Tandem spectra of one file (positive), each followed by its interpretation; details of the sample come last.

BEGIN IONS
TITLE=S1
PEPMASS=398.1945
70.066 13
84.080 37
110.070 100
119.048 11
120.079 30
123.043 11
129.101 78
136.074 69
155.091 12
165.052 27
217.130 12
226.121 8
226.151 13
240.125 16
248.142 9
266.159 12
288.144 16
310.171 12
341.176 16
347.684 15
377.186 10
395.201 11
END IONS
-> Fragments with one fitting formula: 84.080 C5H10N+. Commonly read as 84.080 (lysine or pipecolate immonium), though other structures fit. Retention time: 2.6 min.

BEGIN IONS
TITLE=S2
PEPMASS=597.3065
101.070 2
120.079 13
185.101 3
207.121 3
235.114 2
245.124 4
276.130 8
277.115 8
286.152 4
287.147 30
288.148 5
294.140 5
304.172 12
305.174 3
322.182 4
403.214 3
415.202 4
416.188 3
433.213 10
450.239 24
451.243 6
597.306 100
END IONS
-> Fragments with one fitting formula: 101.070 C4H9N2O+. Retention time: 2.7 min.

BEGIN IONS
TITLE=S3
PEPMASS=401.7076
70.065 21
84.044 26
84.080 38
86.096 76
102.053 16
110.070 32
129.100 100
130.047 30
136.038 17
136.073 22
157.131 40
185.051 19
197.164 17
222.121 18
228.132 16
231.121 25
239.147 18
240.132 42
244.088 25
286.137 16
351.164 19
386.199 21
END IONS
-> Fragments with one fitting formula: 86.096 C5H12N+, 84.080 C5H10N+, 84.044 C4H6NO+, 70.065 C4H8N+. Commonly read as 86.096 (leucine or isoleucine immonium), 84.080 (lysine or pipecolate immonium), 84.044 (glutamate or glutamine fragment), though other structures fit. Retention time: 2.6 min.

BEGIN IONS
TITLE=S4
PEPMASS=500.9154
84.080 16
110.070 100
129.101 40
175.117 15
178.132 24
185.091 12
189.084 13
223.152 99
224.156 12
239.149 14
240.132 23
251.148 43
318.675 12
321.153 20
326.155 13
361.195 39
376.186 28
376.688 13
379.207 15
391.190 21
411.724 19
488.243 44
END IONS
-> Fragments with one fitting formula: 84.080 C5H10N+. Commonly read as 84.080 (lysine or pipecolate immonium), though other structures fit. Retention time: 2.5 min.

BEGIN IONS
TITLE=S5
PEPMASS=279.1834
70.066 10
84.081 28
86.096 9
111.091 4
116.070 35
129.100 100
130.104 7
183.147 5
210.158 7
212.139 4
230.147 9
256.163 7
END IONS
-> Fragments with one fitting formula: 116.070 C5H10NO2+, 86.096 C5H12N+, 84.081 C5H10N+, 70.066 C4H8N+. Commonly read as 84.081 (lysine or pipecolate immonium), though other structures fit. Retention time: 2.6 min.

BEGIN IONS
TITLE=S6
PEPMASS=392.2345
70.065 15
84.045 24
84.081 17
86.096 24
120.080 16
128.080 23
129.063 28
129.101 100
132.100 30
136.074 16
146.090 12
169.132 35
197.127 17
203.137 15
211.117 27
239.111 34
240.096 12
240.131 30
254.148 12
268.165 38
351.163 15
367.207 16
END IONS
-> Fragments with one fitting formula: 86.096 C5H12N+, 84.081 C5H10N+, 84.045 C4H6NO+, 70.065 C4H8N+. Commonly read as 86.096 (leucine or isoleucine immonium), 84.081 (lysine or pipecolate immonium), 84.045 (glutamate or glutamine fragment), though other structures fit. Retention time: 2.7 min.

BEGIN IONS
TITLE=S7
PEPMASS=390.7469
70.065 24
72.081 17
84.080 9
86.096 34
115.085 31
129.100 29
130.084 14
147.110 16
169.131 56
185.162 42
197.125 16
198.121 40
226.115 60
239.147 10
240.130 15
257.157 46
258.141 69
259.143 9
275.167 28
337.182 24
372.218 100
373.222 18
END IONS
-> Fragments with one fitting formula: 86.096 C5H12N+, 84.080 C5H10N+, 72.081 C4H10N+, 70.065 C4H8N+. Commonly read as 86.096 (leucine or isoleucine immonium), 70.065 (proline immonium), though other structures fit. Retention time: 2.8 min.

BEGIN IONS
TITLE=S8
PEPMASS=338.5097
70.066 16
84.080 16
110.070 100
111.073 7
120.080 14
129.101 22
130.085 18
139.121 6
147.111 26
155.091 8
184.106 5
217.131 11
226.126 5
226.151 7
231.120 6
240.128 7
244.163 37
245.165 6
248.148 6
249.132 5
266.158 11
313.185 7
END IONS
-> Fragments with one fitting formula: 84.080 C5H10N+, 70.066 C4H8N+. Commonly read as 84.080 (lysine or pipecolate immonium), 70.066 (proline immonium), though other structures fit. Retention time: 2.5 min.

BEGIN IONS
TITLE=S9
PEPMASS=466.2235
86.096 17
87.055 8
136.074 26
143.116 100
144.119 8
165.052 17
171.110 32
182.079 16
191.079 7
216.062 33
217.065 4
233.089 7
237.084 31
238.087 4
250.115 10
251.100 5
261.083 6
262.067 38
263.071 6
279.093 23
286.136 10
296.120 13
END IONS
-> Fragments with one fitting formula: 87.055 C3H7N2O+, 86.096 C5H12N+. Commonly read as 86.096 (leucine or isoleucine immonium), though other structures fit. Retention time: 2.7 min.

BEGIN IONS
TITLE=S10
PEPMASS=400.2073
70.065 12 C4H8N+
86.096 13 C5H12N+
110.070 100
120.079 48
129.100 9
162.101 9
166.058 20
166.084 23
207.120 72
208.124 9
211.116 70
217.105 12
228.143 50
229.147 9
235.115 48
271.174 9
286.160 38 C9H24N3O7+
288.197 28
326.170 9 C15H24N3O5+ (C3H6O2 lost)
337.206 18
348.172 12
365.200 34
END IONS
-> Tentative composition C18H30N3O7+. This spectrum alone may not be enough to confirm it. (p = 0.56). Retention time: 2.7 min.

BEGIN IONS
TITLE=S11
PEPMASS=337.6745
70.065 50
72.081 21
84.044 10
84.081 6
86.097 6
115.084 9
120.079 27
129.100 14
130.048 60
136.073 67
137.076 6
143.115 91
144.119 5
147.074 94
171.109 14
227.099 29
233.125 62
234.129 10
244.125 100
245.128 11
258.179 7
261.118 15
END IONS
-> Fragments with one fitting formula: 86.097 C5H12N+, 84.081 C5H10N+, 84.044 C4H6NO+, 72.081 C4H10N+, 70.065 C4H8N+. Commonly read as 70.065 (proline immonium), though other structures fit. Retention time: 2.8 min.

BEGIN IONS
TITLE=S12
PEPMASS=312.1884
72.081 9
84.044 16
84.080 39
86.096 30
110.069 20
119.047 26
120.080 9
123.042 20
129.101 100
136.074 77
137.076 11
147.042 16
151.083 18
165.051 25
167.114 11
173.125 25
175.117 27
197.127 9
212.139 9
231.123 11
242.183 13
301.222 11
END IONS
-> Fragments with one fitting formula: 86.096 C5H12N+, 84.044 C4H6NO+, 72.081 C4H10N+. Commonly read as 86.096 (leucine or isoleucine immonium), 84.044 (glutamate or glutamine fragment), though other structures fit. Retention time: 2.6 min.

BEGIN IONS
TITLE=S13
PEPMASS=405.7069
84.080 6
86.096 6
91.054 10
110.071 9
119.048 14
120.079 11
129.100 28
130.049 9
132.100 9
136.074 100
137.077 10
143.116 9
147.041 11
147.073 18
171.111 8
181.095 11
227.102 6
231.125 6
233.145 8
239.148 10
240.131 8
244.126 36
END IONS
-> Fragments with one fitting formula: 130.049 C5H8NO3+, 110.071 C5H8N3+, 91.054 C7H7+, 86.096 C5H12N+, 84.080 C5H10N+. Retention time: 2.6 min.

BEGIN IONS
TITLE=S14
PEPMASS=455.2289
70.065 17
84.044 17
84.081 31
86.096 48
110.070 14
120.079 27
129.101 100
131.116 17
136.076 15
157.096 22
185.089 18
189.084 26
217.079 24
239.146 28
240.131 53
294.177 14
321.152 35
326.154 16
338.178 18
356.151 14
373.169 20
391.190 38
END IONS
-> Fragments with one fitting formula: 136.076 C8H10NO+, 86.096 C5H12N+, 84.081 C5H10N+, 84.044 C4H6NO+, 70.065 C4H8N+. Commonly read as 86.096 (leucine or isoleucine immonium), 84.081 (lysine or pipecolate immonium), 84.044 (glutamate or glutamine fragment), though other structures fit. Retention time: 2.6 min.

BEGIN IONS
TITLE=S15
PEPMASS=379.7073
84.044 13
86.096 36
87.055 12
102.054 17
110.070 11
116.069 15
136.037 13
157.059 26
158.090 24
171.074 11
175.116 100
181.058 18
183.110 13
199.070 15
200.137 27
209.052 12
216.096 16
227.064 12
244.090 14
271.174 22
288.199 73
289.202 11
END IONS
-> Fragments with one fitting formula: 102.054 C4H8NO2+, 87.055 C3H7N2O+, 86.096 C5H12N+, 84.044 C4H6NO+. Commonly read as 86.096 (leucine or isoleucine immonium), though other structures fit. Retention time: 2.6 min.

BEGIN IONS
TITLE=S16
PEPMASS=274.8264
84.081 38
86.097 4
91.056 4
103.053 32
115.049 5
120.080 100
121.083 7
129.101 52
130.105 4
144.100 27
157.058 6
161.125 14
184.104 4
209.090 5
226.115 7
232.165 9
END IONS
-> No annotation. Retention time: 2.5 min.

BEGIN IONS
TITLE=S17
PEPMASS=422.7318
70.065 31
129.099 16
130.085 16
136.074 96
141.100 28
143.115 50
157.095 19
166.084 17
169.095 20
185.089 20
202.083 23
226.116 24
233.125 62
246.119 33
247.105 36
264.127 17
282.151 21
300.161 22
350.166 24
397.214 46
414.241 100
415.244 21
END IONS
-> Fragments with one fitting formula: 70.065 C4H8N+. Commonly read as 70.065 (proline immonium), though other structures fit. Retention time: 2.7 min.

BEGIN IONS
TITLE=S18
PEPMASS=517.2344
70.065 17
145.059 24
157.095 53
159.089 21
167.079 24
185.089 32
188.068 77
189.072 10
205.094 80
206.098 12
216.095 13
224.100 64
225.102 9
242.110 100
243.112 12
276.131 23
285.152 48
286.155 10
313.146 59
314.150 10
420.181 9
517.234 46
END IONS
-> Ranked ion formulas (unconfirmed): C25H38N2NaO6S+ (100% of fragment height). Fragments with one fitting formula: 70.065 C4H8N+. Commonly read as 70.065 (proline immonium), though other structures fit. Retention time: 2.6 min.

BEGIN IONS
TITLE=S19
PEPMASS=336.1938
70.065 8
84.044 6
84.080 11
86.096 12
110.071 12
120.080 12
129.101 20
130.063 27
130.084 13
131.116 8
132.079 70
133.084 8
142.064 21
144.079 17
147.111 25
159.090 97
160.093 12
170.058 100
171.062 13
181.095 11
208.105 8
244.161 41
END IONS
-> Fragments with one fitting formula: 110.071 C5H8N3+, 86.096 C5H12N+, 84.080 C5H10N+, 84.044 C4H6NO+, 70.065 C4H8N+. Retention time: 2.6 min.

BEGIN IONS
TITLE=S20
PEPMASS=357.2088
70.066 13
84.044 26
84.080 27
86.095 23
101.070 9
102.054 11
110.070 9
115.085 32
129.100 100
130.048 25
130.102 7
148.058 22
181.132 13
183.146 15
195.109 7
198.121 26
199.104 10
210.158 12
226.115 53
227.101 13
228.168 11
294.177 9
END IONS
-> Fragments with one fitting formula: 101.070 C4H9N2O+, 86.095 C5H12N+, 84.080 C5H10N+, 84.044 C4H6NO+, 70.066 C4H8N+. Commonly read as 86.095 (leucine or isoleucine immonium), 84.080 (lysine or pipecolate immonium), 84.044 (glutamate or glutamine fragment), though other structures fit. Retention time: 2.6 min.

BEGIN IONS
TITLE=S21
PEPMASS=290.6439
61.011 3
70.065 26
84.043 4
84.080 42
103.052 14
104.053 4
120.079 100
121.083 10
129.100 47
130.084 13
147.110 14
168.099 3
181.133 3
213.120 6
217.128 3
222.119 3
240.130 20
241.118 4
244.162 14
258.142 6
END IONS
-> Fragments with one fitting formula: 84.080 C5H10N+, 70.065 C4H8N+. Commonly read as 84.080 (lysine or pipecolate immonium), 70.065 (proline immonium), though other structures fit. Retention time: 2.7 min.

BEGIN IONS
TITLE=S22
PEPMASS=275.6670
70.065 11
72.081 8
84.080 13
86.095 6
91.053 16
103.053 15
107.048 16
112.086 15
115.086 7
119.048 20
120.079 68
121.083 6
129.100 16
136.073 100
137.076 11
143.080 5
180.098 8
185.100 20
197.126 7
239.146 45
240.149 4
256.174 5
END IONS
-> Fragments with one fitting formula: 72.081 C4H10N+, 70.065 C4H8N+. Retention time: 2.7 min.

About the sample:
Organism or sample type: Mus musculus
Acquired on: impact
This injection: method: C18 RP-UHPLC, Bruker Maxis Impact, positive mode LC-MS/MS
Tags: GNPS, Metabolomics, mus musculus
MassIVE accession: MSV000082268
